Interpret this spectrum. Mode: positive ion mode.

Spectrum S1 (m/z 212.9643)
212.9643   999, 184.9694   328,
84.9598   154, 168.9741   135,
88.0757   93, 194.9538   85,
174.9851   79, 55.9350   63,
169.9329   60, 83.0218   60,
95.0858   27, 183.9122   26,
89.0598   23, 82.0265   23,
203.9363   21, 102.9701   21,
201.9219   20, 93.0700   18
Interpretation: Likely inorganic or metal-containing ion. tR 0.2 min.

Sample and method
Species: Homo sapiens
Mass spectrometer: Q Exactive
Study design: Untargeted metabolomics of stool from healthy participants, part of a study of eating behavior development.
Extract: ethanol-water (9:1)
Method: C18 RP-UHPLC, Q Exactive, positive mode
Material: stool
Clinical group: healthy
Project: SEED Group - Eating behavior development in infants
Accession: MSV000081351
